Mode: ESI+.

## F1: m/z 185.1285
98.0604[8] = C5H8NO+ (loss of C4H9NO)
100.0760[7] = C5H10NO+ (loss of C4H7NO)
125.1075[18] = C7H13N2+ (loss of C2H4O2)
126.0915[100] = C7H12NO+ (loss of C2H5NO)
143.1180[11] = C7H15N2O+ (loss of C2H2O)
185.1284[12] = C9H17N2O2+ (precursor)
-> [M+H]+ of C9H16N2O2; a weak lead is N-[3-(2-oxopyrrolidin-1-yl)propyl]acetamide, CC(=O)NCCCN1CCCC1=O or something close to it. Estimated probability 0.52. Eluted at 2.0 min.
Candidates for C9H16N2O2 [M+H]+, with the chance of each: 0.45 N-[3-(2-oxopyrrolidin-1-yl)propyl]acetamide, CC(=O)NCCCN1CCCC1=O; 0.55 not listed

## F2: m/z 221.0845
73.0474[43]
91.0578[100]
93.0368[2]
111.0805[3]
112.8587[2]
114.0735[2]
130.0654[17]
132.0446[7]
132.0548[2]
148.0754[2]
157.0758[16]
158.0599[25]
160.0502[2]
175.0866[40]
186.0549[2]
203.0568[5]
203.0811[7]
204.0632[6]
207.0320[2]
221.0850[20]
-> By mass alone: 157.0758 C10H9N2+, 130.0654 C9H8N+. Formula: undetermined. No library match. Eluted at 2.0 min.

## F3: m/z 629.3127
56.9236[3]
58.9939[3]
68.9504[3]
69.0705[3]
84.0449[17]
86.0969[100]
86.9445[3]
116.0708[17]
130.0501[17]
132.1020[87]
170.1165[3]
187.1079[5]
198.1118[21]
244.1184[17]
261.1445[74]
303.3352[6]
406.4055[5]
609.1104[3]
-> By mass alone: 132.1020 C6H14NO2+, 130.0501 C5H8NO3+, 116.0708 C5H10NO2+, 86.0969 C5H12N+, 84.0449 C4H6NO+. Formula: undetermined. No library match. Eluted at 2.2 min.

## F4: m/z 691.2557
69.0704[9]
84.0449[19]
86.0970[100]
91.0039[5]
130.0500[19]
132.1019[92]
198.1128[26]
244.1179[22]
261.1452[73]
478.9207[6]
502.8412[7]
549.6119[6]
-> By mass alone: 132.1019 C6H14NO2+, 130.0500 C5H8NO3+, 86.0970 C5H12N+, 84.0449 C4H6NO+, 69.0704 C5H9+. Tentative formulas, best first: C29H43N2O17+, score 0.41. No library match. Eluted at 2.2 min.

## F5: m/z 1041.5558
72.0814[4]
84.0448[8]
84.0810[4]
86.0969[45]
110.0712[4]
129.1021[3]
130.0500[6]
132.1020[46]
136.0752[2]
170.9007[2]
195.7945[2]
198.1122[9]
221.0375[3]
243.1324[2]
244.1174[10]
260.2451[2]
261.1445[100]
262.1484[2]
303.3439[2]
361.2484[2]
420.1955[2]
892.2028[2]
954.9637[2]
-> By mass alone: 132.1020 C6H14NO2+, 130.0500 C5H8NO3+, 86.0969 C5H12N+, 84.0448 C4H6NO+. Formula: undetermined. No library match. Eluted at 2.3 min.

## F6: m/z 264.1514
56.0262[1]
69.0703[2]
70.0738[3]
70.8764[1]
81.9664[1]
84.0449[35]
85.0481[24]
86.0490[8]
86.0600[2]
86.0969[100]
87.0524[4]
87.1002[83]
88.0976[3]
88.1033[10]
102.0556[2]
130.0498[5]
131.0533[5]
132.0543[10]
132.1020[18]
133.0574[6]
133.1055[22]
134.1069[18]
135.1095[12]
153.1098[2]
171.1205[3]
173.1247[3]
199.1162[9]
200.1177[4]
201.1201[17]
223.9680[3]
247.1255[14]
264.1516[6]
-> Mass differences fit NH3 to 247.1255, C5H7NO3 to 135.1095. By mass alone: 86.0969 C5H12N+. Formula: undetermined. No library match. Eluted at 2.3 min.

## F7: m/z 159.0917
55.0549[2]
55.9351[16]
57.0707[10]
72.9374[4]
88.9685[2]
89.8651[1]
90.9480[3]
115.0543[3] = C9H7+ (loss of CH4N2)
117.0573[3]
117.0693[2]
125.9608[3]
128.9505[9]
130.0654[17] = C9H8N+ (loss of CH3N)
131.0848[6]
132.0809[76] = C9H10N+ (loss of HCN)
135.9447[6]
142.0651[12] = C10H8N+ (loss of NH3)
146.9609[10]
153.9552[5]
159.0909[100] = C10H11N2+ (precursor)
-> Ion C10H11N2+, likely [M+H]+ of C10H10N2; structure open. Estimated probability 0.77. Eluted at 2.3 min.

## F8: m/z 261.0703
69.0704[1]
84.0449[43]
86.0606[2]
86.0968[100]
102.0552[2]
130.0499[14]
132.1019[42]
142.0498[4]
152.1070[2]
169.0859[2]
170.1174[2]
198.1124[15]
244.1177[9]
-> By mass alone: 130.0499 C5H8NO3+, 84.0449 C4H6NO+. Formula: undetermined. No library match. Eluted at 2.4 min.

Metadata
Organism: Synechococcus elongatus
Acquired on: Q Exactive HF
Preparation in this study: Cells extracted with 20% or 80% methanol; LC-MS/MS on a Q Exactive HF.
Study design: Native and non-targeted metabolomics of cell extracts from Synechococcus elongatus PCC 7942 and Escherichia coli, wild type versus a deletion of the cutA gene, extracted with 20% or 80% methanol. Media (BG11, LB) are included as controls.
Run details: strain: PCC 7942; genotype: wild type; extract: 20% methanol
Study: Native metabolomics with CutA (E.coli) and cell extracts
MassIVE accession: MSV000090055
